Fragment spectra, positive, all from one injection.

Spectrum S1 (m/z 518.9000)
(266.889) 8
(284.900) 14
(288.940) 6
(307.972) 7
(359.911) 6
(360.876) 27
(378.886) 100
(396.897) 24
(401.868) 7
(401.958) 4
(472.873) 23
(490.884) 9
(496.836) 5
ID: Likely inorganic or metal-containing ion. tR 5.3 min.

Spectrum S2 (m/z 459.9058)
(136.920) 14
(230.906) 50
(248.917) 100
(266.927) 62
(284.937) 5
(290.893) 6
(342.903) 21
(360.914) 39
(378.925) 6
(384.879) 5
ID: Likely inorganic or metal-containing ion. tR 5.3 min.

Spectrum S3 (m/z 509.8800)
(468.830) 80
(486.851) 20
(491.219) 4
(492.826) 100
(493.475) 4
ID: Likely inorganic or metal-containing ion. This scan alone may not settle the call. tR 5.3 min.

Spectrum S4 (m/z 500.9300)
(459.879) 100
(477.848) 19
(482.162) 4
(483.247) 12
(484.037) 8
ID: Likely inorganic or metal-containing ion. This scan alone may not settle the call. tR 5.3 min.

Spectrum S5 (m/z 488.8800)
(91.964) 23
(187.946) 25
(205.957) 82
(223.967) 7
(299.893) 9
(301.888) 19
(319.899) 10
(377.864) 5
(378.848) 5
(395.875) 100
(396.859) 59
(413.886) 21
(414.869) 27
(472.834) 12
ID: Likely inorganic or metal-containing ion. tR 5.3 min.

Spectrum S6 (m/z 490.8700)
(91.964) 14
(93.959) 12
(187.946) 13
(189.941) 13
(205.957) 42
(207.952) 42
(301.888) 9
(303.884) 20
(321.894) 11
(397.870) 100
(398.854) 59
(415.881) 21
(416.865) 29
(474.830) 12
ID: Likely inorganic or metal-containing ion. tR 5.3 min.

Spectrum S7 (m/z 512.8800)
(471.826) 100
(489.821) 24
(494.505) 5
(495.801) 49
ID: Likely inorganic or metal-containing ion. This scan alone may not settle the call. tR 5.4 min.

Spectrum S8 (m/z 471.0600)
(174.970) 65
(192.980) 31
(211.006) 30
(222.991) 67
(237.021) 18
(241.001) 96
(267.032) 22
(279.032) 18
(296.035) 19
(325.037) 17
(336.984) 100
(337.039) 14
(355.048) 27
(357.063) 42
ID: Tentative formulas, best first: C19H19O12S+ (score 0.35, explains 100%). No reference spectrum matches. tR 5.4 min.

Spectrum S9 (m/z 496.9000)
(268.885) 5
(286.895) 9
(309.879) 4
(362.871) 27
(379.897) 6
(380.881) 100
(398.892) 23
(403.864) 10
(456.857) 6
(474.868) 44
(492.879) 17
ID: Likely inorganic or metal-containing ion. tR 5.4 min.

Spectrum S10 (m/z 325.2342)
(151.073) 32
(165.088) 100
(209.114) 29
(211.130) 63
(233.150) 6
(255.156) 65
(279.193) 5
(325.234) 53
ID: Tentative formulas, best first: C17H34NaO4+ (score 0.21, explains 83%). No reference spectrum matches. tR 5.5 min.

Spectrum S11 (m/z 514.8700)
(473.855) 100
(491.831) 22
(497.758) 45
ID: Likely inorganic or metal-containing ion. This scan alone may not settle the call. tR 5.6 min.

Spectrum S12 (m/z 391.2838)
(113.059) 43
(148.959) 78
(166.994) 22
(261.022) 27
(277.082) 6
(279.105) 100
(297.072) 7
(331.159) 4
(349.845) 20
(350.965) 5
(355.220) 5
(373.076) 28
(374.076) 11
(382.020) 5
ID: Best ion formula, uncertain: C24H39O4+. Much of the strong signal is not assigned to this ion. tR 5.6 min.

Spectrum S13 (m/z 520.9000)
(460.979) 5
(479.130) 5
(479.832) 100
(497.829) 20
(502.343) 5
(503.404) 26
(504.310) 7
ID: Likely inorganic or metal-containing ion. This scan alone may not settle the call. tR 5.6 min.

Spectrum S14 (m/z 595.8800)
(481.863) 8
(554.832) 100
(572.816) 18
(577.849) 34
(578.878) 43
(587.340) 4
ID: Likely inorganic or metal-containing ion. This scan alone may not settle the call. tR 5.7 min.

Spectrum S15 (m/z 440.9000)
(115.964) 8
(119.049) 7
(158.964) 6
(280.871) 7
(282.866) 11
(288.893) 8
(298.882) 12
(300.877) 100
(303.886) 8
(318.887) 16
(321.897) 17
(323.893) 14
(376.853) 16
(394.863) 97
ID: Likely inorganic or metal-containing ion. tR 5.7 min.

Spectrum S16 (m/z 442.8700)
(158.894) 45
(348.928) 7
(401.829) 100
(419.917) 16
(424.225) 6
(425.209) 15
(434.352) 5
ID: Likely inorganic or metal-containing ion. This scan alone may not settle the call. tR 5.8 min.

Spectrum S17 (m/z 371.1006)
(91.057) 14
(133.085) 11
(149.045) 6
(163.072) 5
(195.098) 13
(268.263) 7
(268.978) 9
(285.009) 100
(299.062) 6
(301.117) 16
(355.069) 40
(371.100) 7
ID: Likely siloxane background ion. This scan alone may not settle the call. tR 5.8 min.

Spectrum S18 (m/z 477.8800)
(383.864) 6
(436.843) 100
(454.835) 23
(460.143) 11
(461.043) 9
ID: Likely inorganic or metal-containing ion. This scan alone may not settle the call. tR 5.9 min.

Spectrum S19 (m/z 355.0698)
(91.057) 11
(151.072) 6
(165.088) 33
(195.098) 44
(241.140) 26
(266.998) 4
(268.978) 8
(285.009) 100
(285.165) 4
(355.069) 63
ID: Likely siloxane background ion. tR 5.9 min.

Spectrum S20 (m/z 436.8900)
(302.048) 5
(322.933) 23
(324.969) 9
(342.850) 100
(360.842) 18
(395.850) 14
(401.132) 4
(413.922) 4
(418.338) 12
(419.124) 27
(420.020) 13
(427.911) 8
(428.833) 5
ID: Likely inorganic or metal-containing ion. This scan alone may not settle the call. tR 6.0 min.

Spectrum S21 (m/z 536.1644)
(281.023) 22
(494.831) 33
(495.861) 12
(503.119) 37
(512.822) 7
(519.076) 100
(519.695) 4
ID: Likely siloxane background ion. This scan alone may not settle the call. tR 6.0 min.

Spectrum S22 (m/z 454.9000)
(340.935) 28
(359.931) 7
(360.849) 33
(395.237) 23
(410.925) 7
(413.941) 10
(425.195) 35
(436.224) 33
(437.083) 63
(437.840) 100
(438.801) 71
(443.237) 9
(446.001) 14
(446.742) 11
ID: Likely inorganic or metal-containing ion. This scan alone may not settle the call. tR 6.1 min.

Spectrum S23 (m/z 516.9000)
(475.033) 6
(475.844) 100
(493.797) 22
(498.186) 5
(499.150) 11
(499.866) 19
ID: Likely inorganic or metal-containing ion. This scan alone may not settle the call. tR 6.1 min.

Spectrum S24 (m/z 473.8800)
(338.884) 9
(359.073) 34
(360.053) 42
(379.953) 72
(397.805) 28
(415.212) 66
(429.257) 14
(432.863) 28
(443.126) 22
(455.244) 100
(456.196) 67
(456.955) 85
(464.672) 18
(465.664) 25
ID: Likely inorganic or metal-containing ion. This scan alone may not settle the call. tR 6.1 min.

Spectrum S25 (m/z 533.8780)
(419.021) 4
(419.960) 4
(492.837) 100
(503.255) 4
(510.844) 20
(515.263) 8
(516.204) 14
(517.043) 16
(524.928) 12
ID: Likely inorganic or metal-containing ion. This scan alone may not settle the call. tR 6.2 min.

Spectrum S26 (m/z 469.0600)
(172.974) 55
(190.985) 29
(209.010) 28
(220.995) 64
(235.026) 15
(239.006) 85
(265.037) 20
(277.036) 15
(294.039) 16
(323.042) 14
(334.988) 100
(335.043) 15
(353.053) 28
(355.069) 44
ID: Likely metal adduct ion. tR 6.2 min.

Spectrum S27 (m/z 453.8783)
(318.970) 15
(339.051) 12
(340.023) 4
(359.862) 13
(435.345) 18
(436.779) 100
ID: Likely inorganic or metal-containing ion. This scan alone may not settle the call. tR 6.2 min.

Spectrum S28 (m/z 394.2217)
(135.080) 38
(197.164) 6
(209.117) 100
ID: [M+NH4]+ of C21H28O6, probably Bisphenol A bis(2,3-dihydroxypropyl) ether, CC(C)(c1ccc(OCC(O)CO)cc1)c1ccc(OCC(O)CO)cc1. Class: Benzene and substituted derivatives. This scan alone may not settle the call. tR 6.2 min.
Candidates for C21H28O6 [M+NH4]+, with the chance of each: Bisphenol A bis(2,3-dihydroxypropyl) ether, CC(C)(c1ccc(OCC(O)CO)cc1)c1ccc(OCC(O)CO)cc1, p=87% | none of these, p=13%
Peak formulas, by exact mass: 209.117 = C12H17O3+ | 135.080 = C9H11O+

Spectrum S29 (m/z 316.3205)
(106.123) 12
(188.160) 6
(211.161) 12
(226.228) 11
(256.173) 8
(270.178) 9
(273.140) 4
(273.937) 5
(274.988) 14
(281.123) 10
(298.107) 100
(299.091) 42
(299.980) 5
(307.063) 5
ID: Best ion formula, uncertain: C19H42NO2+. Much of the strong signal is not assigned to this ion. tR 6.3 min.

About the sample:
Sample origin: Homo sapiens
Mass spectrometer: LTQ Orbitrap Velos
Preparation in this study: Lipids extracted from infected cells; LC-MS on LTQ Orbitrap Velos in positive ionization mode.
This injection: strain: 2B4; time: 72 h post-infection; treatment: mock infection; dose: MOI 5; material: cells; method: lipidomics, positive ionization, LTQ Orbitrap Velos
Dataset: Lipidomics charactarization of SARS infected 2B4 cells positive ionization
Tags: proteomics
Repository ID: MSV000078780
